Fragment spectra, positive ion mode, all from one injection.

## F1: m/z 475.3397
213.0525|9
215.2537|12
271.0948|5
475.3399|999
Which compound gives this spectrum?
Composition C27H48NaO5+; not identified further. This ion alone may not settle the call. It comes off at 79 s.

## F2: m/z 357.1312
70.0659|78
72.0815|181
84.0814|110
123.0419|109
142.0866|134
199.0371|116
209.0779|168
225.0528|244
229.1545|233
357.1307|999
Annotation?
Low-mass fragments fit 142.0866 C7H12NO2+, 84.0814 C5H10N+, 72.0815 C4H10N+, 70.0659 C4H8N+. Often a marker: 84.0814 (lysine or pipecolate immonium), 70.0659 (proline immonium); isomers are possible. No confident formula. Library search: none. It comes off at 72 s.

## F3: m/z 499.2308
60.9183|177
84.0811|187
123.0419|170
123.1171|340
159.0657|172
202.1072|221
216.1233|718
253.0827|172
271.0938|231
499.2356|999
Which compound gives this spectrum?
Low-mass fragments fit 123.1171 C9H15+, 84.0811 C5H10N+. Often a marker: 84.0811 (lysine or pipecolate immonium); isomers are possible. No confident formula. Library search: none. It comes off at 82 s.

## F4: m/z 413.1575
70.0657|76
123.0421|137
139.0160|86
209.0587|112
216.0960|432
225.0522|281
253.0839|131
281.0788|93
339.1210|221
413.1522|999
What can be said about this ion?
Low-mass fragments fit 70.0657 C4H8N+. Often a marker: 70.0657 (proline immonium); isomers are possible. No confident formula. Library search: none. It comes off at 75 s.

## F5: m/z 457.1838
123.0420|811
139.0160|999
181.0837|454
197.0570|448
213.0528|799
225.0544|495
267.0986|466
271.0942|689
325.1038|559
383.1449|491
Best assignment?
No confident formula. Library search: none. It comes off at 77 s.

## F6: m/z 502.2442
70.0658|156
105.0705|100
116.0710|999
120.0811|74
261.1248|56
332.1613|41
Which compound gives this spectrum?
Low-mass fragments fit 120.0811 C8H10N+, 116.0710 C5H10NO2+, 105.0705 C8H9+, 70.0658 C4H8N+. Often a marker: 70.0658 (proline immonium); isomers are possible. No confident formula. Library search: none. It comes off at 81 s.

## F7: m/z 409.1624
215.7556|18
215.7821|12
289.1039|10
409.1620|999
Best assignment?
Ion formula probably C22H26NaO6+. This scan alone may not settle the call. It comes off at 76 s.

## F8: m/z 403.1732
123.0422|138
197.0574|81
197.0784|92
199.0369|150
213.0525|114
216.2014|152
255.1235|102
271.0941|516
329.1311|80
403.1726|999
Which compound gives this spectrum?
No confident formula. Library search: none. It comes off at 75 s.

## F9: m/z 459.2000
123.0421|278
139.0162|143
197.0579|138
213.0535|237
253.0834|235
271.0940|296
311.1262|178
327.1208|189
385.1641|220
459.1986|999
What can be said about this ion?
No confident formula. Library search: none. It comes off at 74 s.

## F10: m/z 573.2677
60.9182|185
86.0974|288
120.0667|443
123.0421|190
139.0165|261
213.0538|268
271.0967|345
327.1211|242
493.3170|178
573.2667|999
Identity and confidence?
Low-mass fragments fit 120.0667 C4H10NO3+, 86.0974 C5H12N+. Often a marker: 86.0974 (leucine or isoleucine immonium); isomers are possible. No confident formula. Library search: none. It comes off at 83 s.

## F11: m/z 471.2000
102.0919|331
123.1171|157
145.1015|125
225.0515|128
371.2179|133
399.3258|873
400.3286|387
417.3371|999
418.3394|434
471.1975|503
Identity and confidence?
Low-mass fragments fit 145.1015 C11H13+, 123.1171 C9H15+, 102.0919 C5H12NO+. No confident formula. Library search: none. It comes off at 74 s.

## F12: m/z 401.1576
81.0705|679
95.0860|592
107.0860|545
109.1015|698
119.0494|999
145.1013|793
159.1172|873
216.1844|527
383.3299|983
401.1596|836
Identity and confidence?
Ion formula probably C20H26NaO7+. This scan alone may not settle the call. It comes off at 75 s.

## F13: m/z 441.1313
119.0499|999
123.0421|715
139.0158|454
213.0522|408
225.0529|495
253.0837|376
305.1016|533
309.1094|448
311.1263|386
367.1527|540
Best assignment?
No confident formula. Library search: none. The spectrum may be mixed. It comes off at 78 s.

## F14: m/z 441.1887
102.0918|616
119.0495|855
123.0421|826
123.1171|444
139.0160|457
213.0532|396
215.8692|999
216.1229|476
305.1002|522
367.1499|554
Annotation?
Low-mass fragments fit 123.1171 C9H15+, 102.0918 C5H12NO+. No confident formula. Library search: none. The spectrum may be mixed. It comes off at 78 s.

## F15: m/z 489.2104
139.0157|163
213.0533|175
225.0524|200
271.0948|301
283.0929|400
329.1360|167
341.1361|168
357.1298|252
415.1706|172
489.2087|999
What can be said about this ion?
No confident formula. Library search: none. It comes off at 79 s.

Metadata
Organism or sample type: Danio rerio
Acquired on: Thermo Q Exactive HF-X Orbitrap
Material: muscle
Genotype: wild type
Method: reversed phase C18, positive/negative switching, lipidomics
Time: 4 weeks
Sample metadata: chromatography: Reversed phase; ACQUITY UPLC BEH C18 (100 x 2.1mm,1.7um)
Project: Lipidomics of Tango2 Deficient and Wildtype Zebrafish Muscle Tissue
